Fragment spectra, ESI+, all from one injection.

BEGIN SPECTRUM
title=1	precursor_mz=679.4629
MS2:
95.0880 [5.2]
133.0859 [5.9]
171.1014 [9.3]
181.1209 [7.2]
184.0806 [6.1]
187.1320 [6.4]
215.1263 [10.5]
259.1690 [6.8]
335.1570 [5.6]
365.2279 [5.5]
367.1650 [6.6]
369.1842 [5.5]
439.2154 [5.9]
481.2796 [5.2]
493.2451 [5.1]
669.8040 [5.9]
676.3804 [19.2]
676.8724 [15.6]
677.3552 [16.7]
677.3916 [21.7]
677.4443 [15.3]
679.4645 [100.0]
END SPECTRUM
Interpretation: Small ions: 171.1014 C9H15O3+, 133.0859 C6H13O3+. Often a marker: 133.0859 (polyethylene glycol unit); isomers are possible. Retention time: 5.1 min.

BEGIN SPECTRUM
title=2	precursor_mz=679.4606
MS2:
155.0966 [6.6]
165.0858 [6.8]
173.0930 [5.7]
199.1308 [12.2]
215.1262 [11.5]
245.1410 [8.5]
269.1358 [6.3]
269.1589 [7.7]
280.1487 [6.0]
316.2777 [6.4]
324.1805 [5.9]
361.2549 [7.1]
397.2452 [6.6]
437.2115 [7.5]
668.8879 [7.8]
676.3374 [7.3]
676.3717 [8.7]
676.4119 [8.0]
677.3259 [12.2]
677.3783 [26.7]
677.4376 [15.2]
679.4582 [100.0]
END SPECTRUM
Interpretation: Ion formula C33H68NaO12+; adduct and structure open. This ion alone may not settle the call. Retention time: 5.1 min.

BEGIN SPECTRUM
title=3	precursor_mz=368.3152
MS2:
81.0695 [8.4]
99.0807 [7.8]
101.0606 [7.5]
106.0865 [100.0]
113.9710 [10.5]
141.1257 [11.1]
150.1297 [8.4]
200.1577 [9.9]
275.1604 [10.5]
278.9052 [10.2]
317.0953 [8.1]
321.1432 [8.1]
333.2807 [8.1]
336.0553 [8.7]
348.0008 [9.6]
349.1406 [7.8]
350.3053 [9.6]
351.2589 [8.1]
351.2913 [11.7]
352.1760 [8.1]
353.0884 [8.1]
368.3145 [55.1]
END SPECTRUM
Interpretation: A weak lead: FA 18:2 amide of diethanolamine, C22H41NO3, [M+H]+. Estimated probability 0.58. Retention time: 5.1 min.
Peak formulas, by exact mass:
81.0695 C6H9+
99.0807 C6H11O+
106.0865 C4H12NO2+
350.3053 C22H40NO2+ (H2O lost)
368.3145 C22H42NO3+ precursor

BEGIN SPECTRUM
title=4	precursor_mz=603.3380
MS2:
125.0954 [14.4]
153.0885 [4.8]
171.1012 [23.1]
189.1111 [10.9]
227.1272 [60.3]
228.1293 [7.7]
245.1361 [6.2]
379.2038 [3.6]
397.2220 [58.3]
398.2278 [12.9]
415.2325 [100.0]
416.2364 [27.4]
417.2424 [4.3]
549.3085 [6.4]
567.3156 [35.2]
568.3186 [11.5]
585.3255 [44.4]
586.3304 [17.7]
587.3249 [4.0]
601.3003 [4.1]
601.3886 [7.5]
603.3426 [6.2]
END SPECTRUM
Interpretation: Best ion formula, uncertain: C30H51O12+. Retention time: 5.1 min.
Peak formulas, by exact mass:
125.0954 C8H13O+
171.1012 C9H15O3+
189.1111 C9H17O4+
227.1272 C12H19O4+
397.2220 C21H33O7+
415.2325 C21H35O8+
567.3156 C30H47O10+ (2 H2O lost)
585.3255 C30H49O11+ (H2O lost)

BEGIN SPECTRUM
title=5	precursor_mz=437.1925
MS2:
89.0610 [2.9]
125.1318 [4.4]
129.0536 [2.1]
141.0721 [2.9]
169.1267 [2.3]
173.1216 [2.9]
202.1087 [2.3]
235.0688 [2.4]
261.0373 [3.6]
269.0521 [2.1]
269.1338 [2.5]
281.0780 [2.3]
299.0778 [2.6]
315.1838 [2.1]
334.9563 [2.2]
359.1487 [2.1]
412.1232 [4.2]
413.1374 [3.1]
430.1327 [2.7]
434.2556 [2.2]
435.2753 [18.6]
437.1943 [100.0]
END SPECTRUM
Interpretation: Best ion formula, uncertain: C24H30NaO6+. A better scan would help confirm this. Retention time: 5.0 min.

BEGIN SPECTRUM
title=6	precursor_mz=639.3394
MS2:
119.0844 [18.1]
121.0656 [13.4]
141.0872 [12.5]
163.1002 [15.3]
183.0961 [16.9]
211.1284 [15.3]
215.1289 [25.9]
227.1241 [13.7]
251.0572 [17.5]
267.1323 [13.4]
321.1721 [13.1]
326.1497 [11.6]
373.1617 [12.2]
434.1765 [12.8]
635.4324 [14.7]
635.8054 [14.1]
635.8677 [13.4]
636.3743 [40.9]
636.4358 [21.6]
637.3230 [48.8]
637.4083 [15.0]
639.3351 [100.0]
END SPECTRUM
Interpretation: Small ions: 119.0844 C9H11+. Retention time: 5.0 min.

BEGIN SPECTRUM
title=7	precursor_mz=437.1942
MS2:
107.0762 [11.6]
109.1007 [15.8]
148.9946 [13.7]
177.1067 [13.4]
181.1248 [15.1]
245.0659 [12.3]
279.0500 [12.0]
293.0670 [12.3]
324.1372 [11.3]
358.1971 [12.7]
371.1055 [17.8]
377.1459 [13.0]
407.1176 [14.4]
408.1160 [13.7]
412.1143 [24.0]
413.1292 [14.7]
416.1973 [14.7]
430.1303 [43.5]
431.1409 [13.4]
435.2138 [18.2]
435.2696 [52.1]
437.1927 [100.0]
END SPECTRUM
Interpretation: Best ion formula, uncertain: C24H30NaO6+. A better scan would help confirm this. Much of the strong signal is not assigned to this ion. Retention time: 5.0 min.

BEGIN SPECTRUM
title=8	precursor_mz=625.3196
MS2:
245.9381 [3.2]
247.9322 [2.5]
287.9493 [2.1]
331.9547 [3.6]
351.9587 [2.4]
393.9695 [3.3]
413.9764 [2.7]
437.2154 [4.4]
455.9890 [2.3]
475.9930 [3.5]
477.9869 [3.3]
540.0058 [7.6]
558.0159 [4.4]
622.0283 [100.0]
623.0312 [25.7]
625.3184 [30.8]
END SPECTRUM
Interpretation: Best ion formula, uncertain: C30H50NaO12+. This ion alone may not settle the call. Much of the strong signal is not assigned to this ion. Retention time: 5.1 min.

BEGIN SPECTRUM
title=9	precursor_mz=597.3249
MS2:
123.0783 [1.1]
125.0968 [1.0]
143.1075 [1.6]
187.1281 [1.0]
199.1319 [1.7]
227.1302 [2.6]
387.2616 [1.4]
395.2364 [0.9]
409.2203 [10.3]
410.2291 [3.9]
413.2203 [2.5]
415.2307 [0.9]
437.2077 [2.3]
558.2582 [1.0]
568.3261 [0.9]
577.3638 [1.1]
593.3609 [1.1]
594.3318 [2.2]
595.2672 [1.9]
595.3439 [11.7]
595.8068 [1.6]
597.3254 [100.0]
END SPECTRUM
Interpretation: Ion formula C29H50NaO11+; adduct and structure open. A better scan would help confirm this. Retention time: 5.0 min.

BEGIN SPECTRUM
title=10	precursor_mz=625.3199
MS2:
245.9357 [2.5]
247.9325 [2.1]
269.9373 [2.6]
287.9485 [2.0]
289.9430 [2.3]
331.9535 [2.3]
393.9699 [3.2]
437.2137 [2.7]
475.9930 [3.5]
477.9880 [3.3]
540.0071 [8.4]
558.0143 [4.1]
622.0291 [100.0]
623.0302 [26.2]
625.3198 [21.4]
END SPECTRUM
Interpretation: Best ion formula, uncertain: C30H50NaO12+. This ion alone may not settle the call. Much of the strong signal is not assigned to this ion. Retention time: 5.1 min.

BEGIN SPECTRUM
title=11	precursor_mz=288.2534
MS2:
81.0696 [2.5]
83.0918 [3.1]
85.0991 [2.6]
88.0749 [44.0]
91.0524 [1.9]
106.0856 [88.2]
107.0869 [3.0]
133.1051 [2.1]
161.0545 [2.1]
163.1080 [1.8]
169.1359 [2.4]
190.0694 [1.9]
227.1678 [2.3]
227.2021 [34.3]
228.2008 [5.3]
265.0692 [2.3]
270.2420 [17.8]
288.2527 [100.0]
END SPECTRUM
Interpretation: [M+H]+ of C16H33NO3; a weak lead is Lauryl diethanolamide, CCCCCCCCCCCC(=O)N(CCO)CCO or something close to it. A better scan would help confirm this. Estimated probability 0.54. Retention time: 5.1 min.
Ranked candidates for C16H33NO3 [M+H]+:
Lauryl diethanolamide, CCCCCCCCCCCC(=O)N(CCO)CCO: 54%
none of these: 46%
Peak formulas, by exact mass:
88.0749 C4H10NO+
106.0856 C4H12NO2+
270.2420 C16H32NO2+ (H2O lost)
288.2527 C16H34NO3+ precursor

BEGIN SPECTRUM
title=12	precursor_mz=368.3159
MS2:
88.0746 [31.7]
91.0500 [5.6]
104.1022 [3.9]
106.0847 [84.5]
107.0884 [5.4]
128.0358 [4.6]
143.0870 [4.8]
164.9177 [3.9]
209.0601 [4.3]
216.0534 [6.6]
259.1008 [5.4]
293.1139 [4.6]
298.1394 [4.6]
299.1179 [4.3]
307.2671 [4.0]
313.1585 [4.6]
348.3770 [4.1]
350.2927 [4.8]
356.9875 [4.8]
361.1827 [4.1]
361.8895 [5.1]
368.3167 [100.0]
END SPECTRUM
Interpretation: Best ion formula, uncertain: C22H42NO3+. Retention time: 5.2 min.

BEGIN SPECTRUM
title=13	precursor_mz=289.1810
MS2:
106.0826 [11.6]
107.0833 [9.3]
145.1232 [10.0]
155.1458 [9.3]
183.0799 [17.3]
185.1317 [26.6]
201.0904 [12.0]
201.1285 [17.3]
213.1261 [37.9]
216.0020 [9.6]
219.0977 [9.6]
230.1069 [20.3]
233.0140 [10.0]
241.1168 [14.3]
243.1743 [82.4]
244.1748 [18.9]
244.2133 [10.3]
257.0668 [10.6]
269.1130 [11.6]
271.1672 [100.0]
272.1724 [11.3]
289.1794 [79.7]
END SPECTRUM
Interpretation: Best ion formula, uncertain: C18H25O3+. Estimated probability 0.51. Retention time: 5.2 min.
Ranked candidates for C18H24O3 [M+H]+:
C=CC1C2CCC3=CC(=O)CCC3C2CCC1(C)C(=O)O: 14%
none of these: 86%
Peak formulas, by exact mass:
185.1317 C14H17+
201.0904 C13H13O2+ (C5H12O lost)
213.1261 C15H17O+ (C3H8O2 lost)
243.1743 C17H23O+ (CH2O2 lost)
271.1672 C18H23O2+ (H2O lost)
289.1794 C18H25O3+ precursor

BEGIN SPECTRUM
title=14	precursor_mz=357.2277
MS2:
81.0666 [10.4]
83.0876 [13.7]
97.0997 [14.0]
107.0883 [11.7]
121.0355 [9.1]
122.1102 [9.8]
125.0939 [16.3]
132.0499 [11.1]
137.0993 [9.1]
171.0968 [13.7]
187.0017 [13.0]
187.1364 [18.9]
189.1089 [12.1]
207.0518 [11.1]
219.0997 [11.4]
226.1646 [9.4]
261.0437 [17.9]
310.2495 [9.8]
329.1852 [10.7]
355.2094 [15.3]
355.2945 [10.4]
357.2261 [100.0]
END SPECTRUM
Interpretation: Best ion formula, uncertain: C19H33O6+. A better scan would help confirm this. Much of the strong signal is not assigned to this ion. Retention time: 5.0 min.

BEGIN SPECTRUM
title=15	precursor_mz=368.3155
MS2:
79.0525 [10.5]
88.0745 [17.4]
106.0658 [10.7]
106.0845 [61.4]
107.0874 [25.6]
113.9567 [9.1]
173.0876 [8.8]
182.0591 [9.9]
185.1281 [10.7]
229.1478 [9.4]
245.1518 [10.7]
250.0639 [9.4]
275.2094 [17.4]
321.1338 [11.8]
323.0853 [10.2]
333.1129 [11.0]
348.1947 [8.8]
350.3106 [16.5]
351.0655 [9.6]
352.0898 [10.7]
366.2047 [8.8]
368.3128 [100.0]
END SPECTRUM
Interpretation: Best ion formula, uncertain: C22H42NO3+. Much of the strong signal is not assigned to this ion. Retention time: 5.1 min.
